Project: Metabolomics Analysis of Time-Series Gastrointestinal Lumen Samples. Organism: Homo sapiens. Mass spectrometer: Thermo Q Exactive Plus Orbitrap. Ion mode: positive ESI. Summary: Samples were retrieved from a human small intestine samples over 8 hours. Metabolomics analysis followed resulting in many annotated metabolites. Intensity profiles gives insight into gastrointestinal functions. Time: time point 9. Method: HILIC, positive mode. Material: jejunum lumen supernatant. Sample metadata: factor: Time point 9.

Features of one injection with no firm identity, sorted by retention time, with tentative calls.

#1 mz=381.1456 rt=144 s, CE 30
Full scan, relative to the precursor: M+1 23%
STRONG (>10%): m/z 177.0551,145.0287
[M+H]+ of C21H20N2O5; best candidate, uncertain: COc1cc(C=CC(=O)NC(Cc2c[nH]c3ccccc23)C(=O)O)ccc1O.
Possible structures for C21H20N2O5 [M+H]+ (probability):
COc1cc(C=CC(=O)NC(Cc2c[nH]c3ccccc23)C(=O)O)ccc1O: 50%
COc1cc(C=CC(=O)OC(=O)C(N)Cc2c[nH]c3ccccc23)ccc1O (in silico): 4%
other: 46%
Peak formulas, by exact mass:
m/z 177.0551 C10H9O3+
m/z 145.0287 C9H5O2+

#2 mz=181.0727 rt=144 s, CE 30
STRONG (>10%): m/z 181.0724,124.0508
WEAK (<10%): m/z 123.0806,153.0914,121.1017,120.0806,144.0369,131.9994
[M+H]+ of C7H8N4O2; best candidate, uncertain: Theophylline, Cn1c(=O)c2[nH]cnc2n(C)c1=O.
Possible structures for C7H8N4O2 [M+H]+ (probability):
Theophylline, Cn1c(=O)c2[nH]cnc2n(C)c1=O: 52%
Paraxanthine, Cn1c(O)nc2ncn(C)c2c1=O: 9%
CN1C(=O)CNC(=O)c2[nH]cnc21: 5%
other: 34%
Peak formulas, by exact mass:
m/z 181.0724 precursor
m/z 124.0508 C5H6N3O+ (loss of C2H3NO)

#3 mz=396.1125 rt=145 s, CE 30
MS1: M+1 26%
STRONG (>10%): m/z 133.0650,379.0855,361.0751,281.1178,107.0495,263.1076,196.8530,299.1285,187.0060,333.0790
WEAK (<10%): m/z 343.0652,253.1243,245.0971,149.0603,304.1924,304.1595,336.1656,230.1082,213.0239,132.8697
Tentatively Enterolactone 3''-sulfate, O=C1OCC(Cc2cccc(OS(=O)(=O)O)c2)C1Cc1cccc(O)c1 or a related isomer (C18H18O7S, [M+NH4]+). Likely class: Furanoid lignans.
Possible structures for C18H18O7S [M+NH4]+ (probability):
Enterolactone 3'-sulfate, O=C1OCC(Cc2cccc(O)c2)C1Cc1cccc(OS(=O)(=O)O)c1: 30%
Enterolactone 3''-sulfate, O=C1OCC(Cc2cccc(OS(=O)(=O)O)c2)C1Cc1cccc(O)c1: 26%
other: 44%
Peak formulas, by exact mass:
m/z 379.0855 C18H19O7S+ (loss of NH3)
m/z 361.0751 C18H17O6S+ (loss of H2O + NH3)
m/z 343.0652 C18H15O5S+ (loss of 2 H2O + NH3)
m/z 333.0790 C17H17O5S+ (loss of CH5NO2)
m/z 299.1285 C18H19O4+ (loss of H3NO3S)
m/z 187.0060 C7H7O4S+
m/z 149.0603 C9H9O2+
m/z 133.0650 C9H9O+
m/z 107.0495 C7H7O+

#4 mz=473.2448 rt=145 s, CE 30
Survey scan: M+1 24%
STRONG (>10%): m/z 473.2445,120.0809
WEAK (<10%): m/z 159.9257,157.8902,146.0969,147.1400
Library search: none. Candidate ion formulas, none certain: C29H33N2O4+ (59% of fragment height). By mass alone: 146.0969 C10H12N+, 120.0809 C8H10N+.

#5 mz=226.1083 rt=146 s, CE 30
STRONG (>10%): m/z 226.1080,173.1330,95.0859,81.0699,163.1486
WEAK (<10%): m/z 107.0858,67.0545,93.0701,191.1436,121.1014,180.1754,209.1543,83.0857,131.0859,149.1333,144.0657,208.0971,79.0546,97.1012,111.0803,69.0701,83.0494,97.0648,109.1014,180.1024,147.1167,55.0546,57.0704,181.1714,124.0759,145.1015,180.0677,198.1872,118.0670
Ion formula C11H16NO4+; adduct and structure open. The spectrum may be mixed.
Peak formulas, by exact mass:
m/z 226.1080 precursor
m/z 208.0971 C11H14NO3+ (loss of H2O)
m/z 180.1024 C10H14NO2+ (loss of CH2O2)
m/z 144.0657 C6H10NO3+ (loss of C5H6O)
m/z 131.0859 C10H11+ (loss of CH5NO4)
m/z 124.0759 C7H10NO+ (loss of C4H6O3)
m/z 121.1014 C9H13+ (loss of C2H3NO4)
m/z 111.0803 C7H11O+ (loss of C4H5NO3)
m/z 109.1014 C8H13+ (loss of C3H3NO4)
m/z 107.0858 C8H11+ (loss of C3H5NO4)
m/z 97.1012 C7H13+ (loss of C4H3NO4)
m/z 97.0648 C6H9O+ (loss of C5H7NO3)
m/z 95.0859 C7H11+ (loss of C4H5NO4)
m/z 93.0701 C7H9+ (loss of C4H7NO4)
m/z 83.0857 C6H11+ (loss of C5H5NO4)
m/z 83.0494 C5H7O+ (loss of C6H9NO3)
m/z 81.0699 C6H9+ (loss of C5H7NO4)
m/z 79.0546 C6H7+ (loss of C5H9NO4)
m/z 69.0701 C5H9+ (loss of C6H7NO4)
m/z 67.0545 C5H7+ (loss of C6H9NO4)
m/z 57.0704 C4H9+ (loss of C7H7NO4)
m/z 55.0546 C4H7+ (loss of C7H9NO4)

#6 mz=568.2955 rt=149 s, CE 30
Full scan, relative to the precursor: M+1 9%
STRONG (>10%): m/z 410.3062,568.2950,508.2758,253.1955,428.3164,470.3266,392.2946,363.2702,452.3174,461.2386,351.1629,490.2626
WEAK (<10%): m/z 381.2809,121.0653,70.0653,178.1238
C29H46NO8S+; most likely C29H45NO8S as [M+H]+. No structure assigned. Likely class: Steroids and steroid derivatives.
Peak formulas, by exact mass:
m/z 568.2950 precursor
m/z 490.2626 C27H40NO5S+ (loss of C2H6O3)
m/z 470.3266 C29H44NO4+ (loss of H2O4S)
m/z 428.3164 C27H42NO3+ (loss of C2H4O5S)
m/z 410.3062 C27H40NO2+ (loss of C2H6O6S)
m/z 392.2946 C27H38NO+ (loss of C2H8O7S)
m/z 381.2809 C26H37O2+ (loss of C3H9NO6S)
m/z 363.2702 C26H35O+
m/z 351.1629 C19H27O4S+
m/z 253.1955 C19H25+
m/z 178.1238 C11H16NO+
m/z 121.0653 C8H9O+
m/z 70.0653 C4H8N+

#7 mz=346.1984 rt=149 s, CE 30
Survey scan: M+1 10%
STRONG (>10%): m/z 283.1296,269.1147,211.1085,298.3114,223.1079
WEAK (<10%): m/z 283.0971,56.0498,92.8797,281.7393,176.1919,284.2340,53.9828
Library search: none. Candidate ion formulas, none certain: C15H28N3O6+ (56% of fragment height). If right, neutral C15H27N3O6, [M+H]+. Assuming C15H28N3O6+: peaks explained: 283.1296 C13H19N2O5+, 269.1147 C12H17N2O5+, 211.1085 C10H15N2O3+, 56.0498 C3H6N+.

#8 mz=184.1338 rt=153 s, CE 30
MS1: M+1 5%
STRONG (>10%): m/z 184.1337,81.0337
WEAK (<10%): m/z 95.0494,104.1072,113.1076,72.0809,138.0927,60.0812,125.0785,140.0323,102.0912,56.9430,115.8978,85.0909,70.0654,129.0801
C10H18NO2+; most likely C10H18NO2 as [M]+. No structure assigned.
Possible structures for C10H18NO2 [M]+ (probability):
C[N+](C)(C)CCOCc1ccco1 (in silico): 20%
other: 80%
Peak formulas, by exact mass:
m/z 184.1337 precursor
m/z 104.1072 C5H14NO+ (loss of C5H4O)
m/z 102.0912 C5H12NO+ (loss of C5H6O)
m/z 95.0494 C6H7O+ (loss of C4H11NO)
m/z 81.0337 C5H5O+ (loss of C5H13NO)
m/z 72.0809 C4H10N+ (loss of C6H8O2)
m/z 60.0812 C3H10N+ (loss of C7H8O2)
